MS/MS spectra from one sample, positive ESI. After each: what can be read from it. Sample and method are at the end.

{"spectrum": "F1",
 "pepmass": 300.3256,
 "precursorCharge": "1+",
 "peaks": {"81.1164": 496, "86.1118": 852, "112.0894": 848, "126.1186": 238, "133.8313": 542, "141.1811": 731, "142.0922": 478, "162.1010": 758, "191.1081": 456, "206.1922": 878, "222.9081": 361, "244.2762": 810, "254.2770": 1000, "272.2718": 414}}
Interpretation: Best ion formula, uncertain: C19H42NO+. This scan alone may not settle the call. Much of the strong signal is not assigned to this ion. Eluted at 4101 s.

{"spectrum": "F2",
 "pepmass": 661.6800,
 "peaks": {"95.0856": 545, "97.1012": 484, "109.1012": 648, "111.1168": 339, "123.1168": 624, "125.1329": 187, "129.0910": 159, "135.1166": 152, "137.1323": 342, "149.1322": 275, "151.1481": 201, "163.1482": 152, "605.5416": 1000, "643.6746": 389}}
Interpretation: By mass alone: 163.1482 C12H19+, 151.1481 C11H19+, 149.1322 C11H17+, 137.1323 C10H17+, 135.1166 C10H15+, 125.1329 C9H17+, 123.1168 C9H15+, 111.1168 C8H15+, 109.1012 C8H13+, 97.1012 C7H13+, 95.0856 C7H11+. Formula: undetermined. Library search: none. Eluted at 4101 s.

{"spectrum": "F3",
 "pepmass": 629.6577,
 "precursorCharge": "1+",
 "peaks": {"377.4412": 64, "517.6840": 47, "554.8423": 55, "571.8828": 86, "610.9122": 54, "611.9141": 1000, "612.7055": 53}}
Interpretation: Best ion formula, uncertain: C44H85O+. This scan alone may not settle the call. Eluted at 4112 s.

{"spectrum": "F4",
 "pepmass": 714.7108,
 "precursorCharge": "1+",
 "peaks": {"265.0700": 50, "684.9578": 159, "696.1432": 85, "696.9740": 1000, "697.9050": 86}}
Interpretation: Composition C48H92NO2+; not identified further. This scan alone may not settle the call. Much of the strong signal is not assigned to this ion. Eluted at 4115 s.

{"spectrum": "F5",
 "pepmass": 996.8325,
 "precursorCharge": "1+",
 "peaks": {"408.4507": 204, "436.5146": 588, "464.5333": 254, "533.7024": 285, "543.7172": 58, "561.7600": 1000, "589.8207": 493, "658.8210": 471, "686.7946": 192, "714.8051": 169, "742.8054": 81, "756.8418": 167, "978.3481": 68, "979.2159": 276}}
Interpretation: Best ion formula, uncertain: C59H115NO8P+. This scan alone may not settle the call. Eluted at 4115 s.

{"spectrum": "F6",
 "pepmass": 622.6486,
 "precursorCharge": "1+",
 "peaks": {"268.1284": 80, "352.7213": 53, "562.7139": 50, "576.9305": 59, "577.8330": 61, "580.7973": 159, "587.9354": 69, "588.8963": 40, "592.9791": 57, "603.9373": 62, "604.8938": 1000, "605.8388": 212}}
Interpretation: Best ion formula, uncertain: C41H84NO2+. This scan alone may not settle the call. Eluted at 4122 s.

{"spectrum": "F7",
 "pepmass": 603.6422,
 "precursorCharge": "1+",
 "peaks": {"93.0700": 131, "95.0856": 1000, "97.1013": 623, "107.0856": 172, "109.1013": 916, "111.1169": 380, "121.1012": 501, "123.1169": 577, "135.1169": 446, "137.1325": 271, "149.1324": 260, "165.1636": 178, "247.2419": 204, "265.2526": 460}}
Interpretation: Tentative formulas, best first: C42H83O+ 0.79. The first would be C42H82O as [M+H]+. Assuming C42H83O+: fragment formulas: 265.2526 C18H33O+, 247.2419 C18H31+, 165.1636 C12H21+, 149.1324 C11H17+, 137.1325 C10H17+, 135.1169 C10H15+, 123.1169 C9H15+, 121.1012 C9H13+, 111.1169 C8H15+, 109.1013 C8H13+, 107.0856 C8H11+, 97.1013 C7H13+, 95.0856 C7H11+, 93.0700 C7H9+. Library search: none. Eluted at 4126 s.

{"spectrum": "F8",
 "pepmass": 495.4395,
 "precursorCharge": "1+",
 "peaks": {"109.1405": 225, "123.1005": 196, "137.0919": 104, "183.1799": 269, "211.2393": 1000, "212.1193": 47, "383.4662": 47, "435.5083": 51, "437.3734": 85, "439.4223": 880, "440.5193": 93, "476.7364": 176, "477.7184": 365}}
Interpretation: Composition C31H59O4+; not identified further. This scan alone may not settle the call. Eluted at 4128 s.

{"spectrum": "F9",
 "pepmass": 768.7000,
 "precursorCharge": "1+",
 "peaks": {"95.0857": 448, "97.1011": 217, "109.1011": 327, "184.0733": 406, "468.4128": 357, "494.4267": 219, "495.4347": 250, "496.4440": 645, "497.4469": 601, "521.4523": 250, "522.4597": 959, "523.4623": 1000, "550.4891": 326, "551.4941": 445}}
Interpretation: By mass alone: 109.1011 C8H13+, 97.1011 C7H13+, 95.0857 C7H11+. Formula: undetermined. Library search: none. Eluted at 4128 s.

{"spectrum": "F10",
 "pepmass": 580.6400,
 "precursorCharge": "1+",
 "peaks": {"268.3002": [63, "C18H38N+"], "294.3156": [167, "C20H40N+"], "295.3192": 184, "296.3316": [157, "C20H42N+"], "297.3348": 33, "300.3263": [137, "C19H42NO+"], "323.3503": 39, "324.3626": [243, "C22H46N+"], "325.3662": 192, "328.3577": [42, "C21H46NO+"], "352.3939": [62, "C24H50N+"], "561.6163": 257, "562.6260": [125, "C39H80N+ (H2O lost)"], "580.6371": [1000, "precursor"]}}
Interpretation: Best ion formula, uncertain: C39H82NO+. Eluted at 4129 s.
Possible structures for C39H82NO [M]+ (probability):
  0.14 2-hydroxyethyl-methyl-dioctadecylazanium, CCCCCCCCCCCCCCCCCC[N+](C)(CCO)CCCCCCCCCCCCCCCCCC
  0.05 hydroxy-icosan-2-yl-methyl-octadecylazanium, CCCCCCCCCCCCCCCCCCC(C)[N+](C)(O)CCCCCCCCCCCCCCCCCC
  0.81 other

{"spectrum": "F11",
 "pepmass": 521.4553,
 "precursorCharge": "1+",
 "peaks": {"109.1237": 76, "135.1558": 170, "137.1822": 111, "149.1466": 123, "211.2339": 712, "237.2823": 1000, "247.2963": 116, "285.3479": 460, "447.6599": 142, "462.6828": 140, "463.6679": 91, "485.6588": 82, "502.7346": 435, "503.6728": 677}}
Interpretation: Composition C33H61O4+; not identified further. This scan alone may not settle the call. Eluted at 4132 s.

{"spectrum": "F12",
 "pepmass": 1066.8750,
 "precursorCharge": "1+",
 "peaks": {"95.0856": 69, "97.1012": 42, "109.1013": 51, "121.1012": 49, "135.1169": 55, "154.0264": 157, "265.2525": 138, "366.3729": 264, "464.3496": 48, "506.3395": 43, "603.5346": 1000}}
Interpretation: By mass alone: 135.1169 C10H15+, 109.1013 C8H13+, 95.0856 C7H11+. Formula: undetermined. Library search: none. Eluted at 4134 s.

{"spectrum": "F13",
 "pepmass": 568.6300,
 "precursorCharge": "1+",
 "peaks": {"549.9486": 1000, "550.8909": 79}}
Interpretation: Reads as inorganic or metal-containing ion. This scan alone may not settle the call. Eluted at 4135 s.

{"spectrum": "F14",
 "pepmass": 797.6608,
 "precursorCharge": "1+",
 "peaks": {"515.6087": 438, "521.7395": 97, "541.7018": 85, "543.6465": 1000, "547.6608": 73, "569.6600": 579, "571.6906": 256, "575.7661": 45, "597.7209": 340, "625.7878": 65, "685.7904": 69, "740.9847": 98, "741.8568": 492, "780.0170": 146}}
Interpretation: Best ion formula, uncertain: C49H90NaO6+. This scan alone may not settle the call. Eluted at 4138 s.

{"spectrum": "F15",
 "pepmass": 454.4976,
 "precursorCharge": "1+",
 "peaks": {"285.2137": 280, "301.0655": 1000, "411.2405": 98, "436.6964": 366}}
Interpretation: Best ion formula, uncertain: C30H64NO+. Eluted at 4140 s.

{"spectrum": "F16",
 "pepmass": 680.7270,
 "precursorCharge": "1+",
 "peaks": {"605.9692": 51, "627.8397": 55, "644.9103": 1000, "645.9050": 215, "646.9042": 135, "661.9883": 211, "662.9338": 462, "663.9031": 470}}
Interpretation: Reads as inorganic or metal-containing ion. This scan alone may not settle the call. Eluted at 4147 s.

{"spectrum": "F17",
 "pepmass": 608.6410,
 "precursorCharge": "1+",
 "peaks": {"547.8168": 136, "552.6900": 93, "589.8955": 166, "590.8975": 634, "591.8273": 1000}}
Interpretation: Reads as inorganic or metal-containing ion. This scan alone may not settle the call. Eluted at 4149 s.

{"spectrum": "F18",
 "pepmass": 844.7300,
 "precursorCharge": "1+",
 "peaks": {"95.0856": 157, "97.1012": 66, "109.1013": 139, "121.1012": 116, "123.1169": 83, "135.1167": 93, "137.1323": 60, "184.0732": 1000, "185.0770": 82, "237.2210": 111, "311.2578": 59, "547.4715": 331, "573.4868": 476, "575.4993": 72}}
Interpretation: By mass alone: 137.1323 C10H17+, 135.1167 C10H15+, 123.1169 C9H15+, 121.1012 C9H13+, 109.1013 C8H13+, 97.1012 C7H13+, 95.0856 C7H11+. Formula: undetermined. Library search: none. Eluted at 4149 s.

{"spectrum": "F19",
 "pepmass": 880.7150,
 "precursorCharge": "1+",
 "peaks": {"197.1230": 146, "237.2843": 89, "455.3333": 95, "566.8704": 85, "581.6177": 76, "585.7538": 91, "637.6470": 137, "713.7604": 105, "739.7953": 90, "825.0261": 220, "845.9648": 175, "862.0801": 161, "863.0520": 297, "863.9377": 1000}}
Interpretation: Best ion formula, uncertain: C52H99NO7P+. Much of the strong signal is not assigned to this ion. Eluted at 4150 s.

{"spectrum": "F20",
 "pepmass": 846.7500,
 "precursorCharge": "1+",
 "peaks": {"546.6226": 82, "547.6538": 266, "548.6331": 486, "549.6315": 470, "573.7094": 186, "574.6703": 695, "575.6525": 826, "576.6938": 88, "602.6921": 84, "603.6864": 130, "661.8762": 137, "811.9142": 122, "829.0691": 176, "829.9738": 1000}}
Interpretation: Composition C53H100NO6+; not identified further. This scan alone may not settle the call. Eluted at 4153 s.

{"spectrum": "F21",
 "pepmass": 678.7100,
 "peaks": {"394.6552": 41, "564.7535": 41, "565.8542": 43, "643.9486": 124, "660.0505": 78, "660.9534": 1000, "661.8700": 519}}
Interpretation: Best ion formula, uncertain: C45H92NO2+. This scan alone may not settle the call. Eluted at 4155 s.

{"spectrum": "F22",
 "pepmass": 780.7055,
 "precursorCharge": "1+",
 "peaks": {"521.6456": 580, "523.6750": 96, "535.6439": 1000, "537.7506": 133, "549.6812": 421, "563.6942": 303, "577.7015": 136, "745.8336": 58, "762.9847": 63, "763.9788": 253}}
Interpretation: Composition C48H94NO6+; not identified further. This scan alone may not settle the call. Eluted at 4159 s.

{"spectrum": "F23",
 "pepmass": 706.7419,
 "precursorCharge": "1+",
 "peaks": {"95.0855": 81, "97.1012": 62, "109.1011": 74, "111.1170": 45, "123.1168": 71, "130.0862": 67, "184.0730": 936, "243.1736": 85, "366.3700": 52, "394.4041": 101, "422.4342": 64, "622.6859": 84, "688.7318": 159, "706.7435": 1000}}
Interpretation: Losses from the precursor: H2O to 688.7318. By mass alone: 123.1168 C9H15+, 109.1011 C8H13+, 97.1012 C7H13+, 95.0855 C7H11+. Formula: undetermined. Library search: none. Eluted at 4169 s.

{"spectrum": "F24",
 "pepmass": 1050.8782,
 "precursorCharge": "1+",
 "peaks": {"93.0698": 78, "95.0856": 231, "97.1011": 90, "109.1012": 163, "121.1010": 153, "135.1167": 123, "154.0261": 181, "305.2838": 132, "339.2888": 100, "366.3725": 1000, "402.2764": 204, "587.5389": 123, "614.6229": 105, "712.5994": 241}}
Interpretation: By mass alone: 135.1167 C10H15+, 121.1010 C9H13+, 109.1012 C8H13+, 97.1011 C7H13+, 95.0856 C7H11+, 93.0698 C7H9+. Formula: undetermined. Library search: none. Eluted at 4177 s.

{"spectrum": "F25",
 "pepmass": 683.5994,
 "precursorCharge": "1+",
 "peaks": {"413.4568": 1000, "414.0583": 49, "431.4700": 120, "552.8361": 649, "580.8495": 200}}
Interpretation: Best ion formula, uncertain: C42H83O4S+. This scan alone may not settle the call. Eluted at 4184 s.

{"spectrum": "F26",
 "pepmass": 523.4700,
 "peaks": {"95.0856": [1000, "C7H11+"], "97.1012": [270, "C7H13+"], "109.1012": [680, "C8H13+"], "111.1169": [147, "C8H15+"], "123.1168": [345, "C9H15+"], "137.1324": [147, "C10H17+"], "211.2054": [248, "C14H27O+"], "239.2369": [135, "C16H31O+"], "254.2841": 533, "268.2998": 277, "282.3153": 237, "296.3312": 145, "504.5506": 118, "523.4722": [747, "precursor"]}}
Interpretation: Best ion formula, uncertain: C33H63O4+. Eluted at 4184 s.

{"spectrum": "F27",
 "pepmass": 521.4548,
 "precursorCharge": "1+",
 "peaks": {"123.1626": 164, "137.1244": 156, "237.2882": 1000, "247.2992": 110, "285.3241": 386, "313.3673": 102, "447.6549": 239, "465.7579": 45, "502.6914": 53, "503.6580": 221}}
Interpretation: Composition C33H61O4+; not identified further. This scan alone may not settle the call. Eluted at 4192 s.

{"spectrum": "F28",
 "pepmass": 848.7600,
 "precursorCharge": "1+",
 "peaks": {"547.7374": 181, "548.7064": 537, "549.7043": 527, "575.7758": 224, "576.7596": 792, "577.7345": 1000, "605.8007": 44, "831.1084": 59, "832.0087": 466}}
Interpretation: Best ion formula, uncertain: C53H100NO6+. What was isolated is the M+2 isotope of that ion. Eluted at 4193 s.

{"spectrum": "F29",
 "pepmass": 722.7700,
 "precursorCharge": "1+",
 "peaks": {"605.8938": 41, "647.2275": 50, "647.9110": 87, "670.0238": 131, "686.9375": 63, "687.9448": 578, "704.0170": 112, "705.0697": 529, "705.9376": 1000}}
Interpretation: Best ion formula, uncertain: C48H100NO2+. This scan alone may not settle the call. Much of the strong signal is not assigned to this ion. Eluted at 4195 s.

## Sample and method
Source: Homo sapiens
Mass spectrometer: LTQ Orbitrap Velos
Preparation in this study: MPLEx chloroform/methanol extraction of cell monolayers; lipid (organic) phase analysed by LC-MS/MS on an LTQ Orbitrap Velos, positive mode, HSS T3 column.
Material: primary human airway epithelial cells
Treatment: icMERS-CoV infection
Time: 24 h
Method: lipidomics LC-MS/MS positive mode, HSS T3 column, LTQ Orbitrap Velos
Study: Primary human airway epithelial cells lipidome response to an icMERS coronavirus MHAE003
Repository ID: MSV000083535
